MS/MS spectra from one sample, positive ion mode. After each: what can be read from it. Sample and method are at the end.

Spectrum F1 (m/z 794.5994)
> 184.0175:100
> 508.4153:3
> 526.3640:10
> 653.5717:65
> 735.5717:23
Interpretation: Best ion formula, uncertain: C46H85NO7P+. This scan alone may not settle the call. tR 48.0 min.

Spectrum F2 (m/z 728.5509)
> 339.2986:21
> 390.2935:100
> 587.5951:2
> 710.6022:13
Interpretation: Best ion formula, uncertain: C41H79NO7P+. This scan alone may not settle the call. tR 48.1 min.

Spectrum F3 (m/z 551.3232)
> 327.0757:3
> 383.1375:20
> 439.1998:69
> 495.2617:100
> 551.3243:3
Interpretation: Neutral losses: C4H8 to 495.2617. Peaks explained: 495.2617 C30H40O4P+, 439.1998 C26H32O4P+. Ion C34H48O4P+, likely [M+H]+ of C34H47O4P; structure open. Estimated probability 0.75. tR 48.2 min.
Chance of each structure for C34H47O4P [M+H]+: bis(2,4-ditert-butylphenyl) phenyl phosphate, CC(C)(C)c1ccc(OP(=O)(Oc2ccccc2)Oc2ccc(C(C)(C)C)cc2C(C)(C)C)c(C(C)(C)C)c1: 14%; CC(C)(C)c1ccc(OP(=O)(Oc2ccc(C(C)(C)C)cc2)Oc2ccc(C(C)(C)C)cc2C(C)(C)C)cc1 (in silico): 3%; none of these: 83%

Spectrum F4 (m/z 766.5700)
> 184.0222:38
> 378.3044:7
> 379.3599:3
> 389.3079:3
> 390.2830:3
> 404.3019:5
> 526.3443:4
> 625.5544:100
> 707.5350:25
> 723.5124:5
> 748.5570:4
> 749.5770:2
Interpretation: Neutral losses: C2H8NO4P to 625.5544. Best ion formula, uncertain: C44H81NO7P+. This scan alone may not settle the call. tR 48.3 min.

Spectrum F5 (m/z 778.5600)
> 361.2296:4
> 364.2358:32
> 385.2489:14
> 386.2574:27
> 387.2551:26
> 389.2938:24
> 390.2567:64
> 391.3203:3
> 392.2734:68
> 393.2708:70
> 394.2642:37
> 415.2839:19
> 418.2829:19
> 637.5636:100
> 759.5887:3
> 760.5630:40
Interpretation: Best ion formula, uncertain: C45H79NO7P+. What was isolated is the M+2 isotope of that ion. tR 48.4 min.

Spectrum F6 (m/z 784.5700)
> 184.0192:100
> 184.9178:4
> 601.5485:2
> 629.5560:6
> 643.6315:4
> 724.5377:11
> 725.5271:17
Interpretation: Best ion formula, uncertain: C44H81NO8P+. What was isolated is the M+2 isotope of that ion. tR 48.5 min.

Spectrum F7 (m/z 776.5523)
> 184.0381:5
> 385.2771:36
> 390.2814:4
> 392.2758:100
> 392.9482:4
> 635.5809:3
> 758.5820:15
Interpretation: Assigned ions: 392.2758 C23H38NO4+, 184.0381 C11H6NO2+. Best ion formula, uncertain: C45H79NO7P+. Estimated probability 0.78. tR 48.6 min.

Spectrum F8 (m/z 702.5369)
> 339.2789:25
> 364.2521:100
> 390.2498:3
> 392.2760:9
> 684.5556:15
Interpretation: Ion formula C39H77NO7P+; adduct and structure open. This scan alone may not settle the call. tR 49.0 min.

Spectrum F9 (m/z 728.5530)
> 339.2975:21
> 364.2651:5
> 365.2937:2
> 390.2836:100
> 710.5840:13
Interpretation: Best ion formula, uncertain: C41H79NO7P+. This scan alone may not settle the call. tR 49.1 min.

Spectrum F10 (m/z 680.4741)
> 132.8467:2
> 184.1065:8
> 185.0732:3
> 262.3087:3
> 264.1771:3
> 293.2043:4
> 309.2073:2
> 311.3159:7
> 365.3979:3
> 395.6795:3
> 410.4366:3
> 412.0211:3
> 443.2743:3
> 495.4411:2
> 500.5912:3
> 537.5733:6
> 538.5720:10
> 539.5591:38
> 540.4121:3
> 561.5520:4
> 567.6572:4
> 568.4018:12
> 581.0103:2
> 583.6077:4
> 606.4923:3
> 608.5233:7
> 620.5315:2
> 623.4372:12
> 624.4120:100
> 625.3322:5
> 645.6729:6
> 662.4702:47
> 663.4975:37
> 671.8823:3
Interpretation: Neutral losses: C4H8 to 624.4120. Best ion formula, uncertain: C42H67NO4P+. This ion alone may not settle the call. tR 49.1 min.

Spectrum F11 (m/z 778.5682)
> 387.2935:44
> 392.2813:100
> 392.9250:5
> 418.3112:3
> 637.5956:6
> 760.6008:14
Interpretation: Best ion formula, uncertain: C45H81NO7P+. This scan alone may not settle the call. Estimated probability 0.77. tR 49.4 min.

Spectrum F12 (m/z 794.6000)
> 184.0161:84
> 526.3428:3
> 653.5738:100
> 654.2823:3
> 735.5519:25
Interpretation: Best ion formula, uncertain: C46H85NO7P+. tR 49.8 min.

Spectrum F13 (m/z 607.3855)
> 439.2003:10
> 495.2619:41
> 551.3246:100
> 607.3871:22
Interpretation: Neutral losses: C4H8 to 551.3246. Fragments: 551.3246 C34H48O4P+, 495.2619 C30H40O4P+. Best ion formula, uncertain: C38H56O4P+. Estimated probability 0.78. tR 49.8 min.

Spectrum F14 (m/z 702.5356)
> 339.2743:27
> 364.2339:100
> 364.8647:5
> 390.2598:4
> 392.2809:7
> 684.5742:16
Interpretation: Ion formula C39H77NO7P+; adduct and structure open. Likely class: Glycerophospholipids. This scan alone may not settle the call. Estimated probability 0.92. tR 50.1 min.

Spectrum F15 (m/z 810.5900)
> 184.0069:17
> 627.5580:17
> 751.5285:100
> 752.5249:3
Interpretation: Best ion formula, uncertain: C46H85NO8P+. This scan alone may not settle the call. tR 50.1 min.

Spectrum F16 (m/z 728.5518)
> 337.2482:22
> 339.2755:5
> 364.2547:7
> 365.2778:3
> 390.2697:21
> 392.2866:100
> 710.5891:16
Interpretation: Best ion formula, uncertain: C41H79NO7P+. This scan alone may not settle the call. tR 50.1 min.

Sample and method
Organism: Homo sapiens
Instrument: LTQ Orbitrap Velos
Preparation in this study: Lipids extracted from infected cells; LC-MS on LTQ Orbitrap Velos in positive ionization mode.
Sample: strain: 2B4; treatment: icSARS-CoV delta ORF6 mutant infection; time: 0 h post-infection; method: lipidomics, positive ionization, LTQ Orbitrap Velos; material: cells; dose: MOI 5
Dataset: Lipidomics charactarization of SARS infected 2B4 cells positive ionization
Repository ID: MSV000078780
